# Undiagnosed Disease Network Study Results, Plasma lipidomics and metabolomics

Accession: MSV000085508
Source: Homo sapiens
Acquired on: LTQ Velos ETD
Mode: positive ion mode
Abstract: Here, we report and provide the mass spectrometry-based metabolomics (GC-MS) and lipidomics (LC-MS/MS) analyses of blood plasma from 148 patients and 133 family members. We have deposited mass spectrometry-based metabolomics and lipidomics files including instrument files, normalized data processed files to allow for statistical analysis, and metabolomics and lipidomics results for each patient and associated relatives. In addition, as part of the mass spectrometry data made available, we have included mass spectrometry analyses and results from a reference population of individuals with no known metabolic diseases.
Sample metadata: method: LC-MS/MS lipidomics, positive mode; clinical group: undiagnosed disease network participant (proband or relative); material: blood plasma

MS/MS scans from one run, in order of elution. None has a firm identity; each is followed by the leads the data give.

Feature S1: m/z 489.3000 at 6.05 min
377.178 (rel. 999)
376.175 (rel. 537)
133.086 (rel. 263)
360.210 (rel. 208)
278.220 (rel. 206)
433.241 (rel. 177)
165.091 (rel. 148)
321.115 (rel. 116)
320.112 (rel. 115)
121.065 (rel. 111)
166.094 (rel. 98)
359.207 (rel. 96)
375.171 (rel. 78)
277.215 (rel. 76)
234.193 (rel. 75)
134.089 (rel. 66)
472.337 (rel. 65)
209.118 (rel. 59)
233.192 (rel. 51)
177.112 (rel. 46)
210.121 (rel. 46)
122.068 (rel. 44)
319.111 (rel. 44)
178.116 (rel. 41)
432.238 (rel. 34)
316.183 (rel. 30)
Low-mass fragments fit 133.086 C6H13O3+, 121.065 C8H9O+.

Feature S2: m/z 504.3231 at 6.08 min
375.172 (rel. 999) C21H28O4P+
431.234 (rel. 674) C25H36O4P+ (C4H11N lost)
487.297 (rel. 228) C29H44O4P+ (NH3 lost)
319.109 (rel. 74) C17H20O4P+
Best ion formula, uncertain: C29H47NO4P+.
Possible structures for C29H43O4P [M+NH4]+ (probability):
  CC(C)(C)c1cc2c(c(C(C)(C)C)c1)OP(=O)(O)Oc1c(cc(C(C)(C)C)cc1C(C)(C)C)C2 0.47
  not listed 0.53

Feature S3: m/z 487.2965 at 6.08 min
375.172 (rel. 999) C21H28O4P+
319.109 (rel. 175) C17H20O4P+
431.235 (rel. 151) C25H36O4P+ (C4H8 lost)
Tentatively CC(C)(C)c1cc2c(c(C(C)(C)C)c1)OP(=O)(O)Oc1c(cc(C(C)(C)C)cc1C(C)(C)C)C2 (C29H43O4P, [M+H]+). Class: Organic phosphoric acids and derivatives.
Possible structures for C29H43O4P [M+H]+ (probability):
  CC(C)(C)c1cc2c(c(C(C)(C)C)c1)OP(=O)(O)Oc1c(cc(C(C)(C)C)cc1C(C)(C)C)C2 0.53
  CC(C)(C)c1ccc2c(C(C)(C)C)c1Cc1c(C(C)(C)C)ccc(c1C(C)(C)C)OP(=O)(O)O2 0.04
  COP1(=O)Oc2c(cc(C(C)(C)C)cc2C(C)(C)C)-c2cc(C(C)(C)C)cc(C(C)(C)C)c2O1 0.04
  CC(C)(C)c1cc2c(c(C(C)(C)C)c1)Cc1c(cc(C(C)(C)C)cc1C(C)(C)C)OP(=O)(O)O2 0.04
  not listed 0.35

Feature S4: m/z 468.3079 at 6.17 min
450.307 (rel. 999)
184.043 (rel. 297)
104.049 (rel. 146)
Composition C22H47NO7P+; not identified further. This scan alone may not settle the call. Much of the strong signal is not assigned to this ion.

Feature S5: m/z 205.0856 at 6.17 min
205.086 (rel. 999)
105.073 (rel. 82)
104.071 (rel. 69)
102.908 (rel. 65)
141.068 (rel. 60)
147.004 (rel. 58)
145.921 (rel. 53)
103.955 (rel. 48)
Best ion formula, uncertain: C12H13O3+. This scan alone may not settle the call.

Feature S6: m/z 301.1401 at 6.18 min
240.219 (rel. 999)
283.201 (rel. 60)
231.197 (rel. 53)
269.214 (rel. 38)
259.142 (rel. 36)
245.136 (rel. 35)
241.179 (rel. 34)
Composition C16H22NaO4+; not identified further. Another ion of the same compound would help confirm this.

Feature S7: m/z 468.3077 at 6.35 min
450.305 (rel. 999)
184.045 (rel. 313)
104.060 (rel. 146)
Composition C22H47NO7P+; not identified further. This scan alone may not settle the call. Much of the strong signal is not assigned to this ion.

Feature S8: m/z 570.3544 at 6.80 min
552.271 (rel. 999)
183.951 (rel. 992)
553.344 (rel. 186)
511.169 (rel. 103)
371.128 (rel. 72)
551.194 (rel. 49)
Best ion formula, uncertain: C30H53NO7P+. This scan alone may not settle the call. Much of the strong signal is not assigned to this ion.
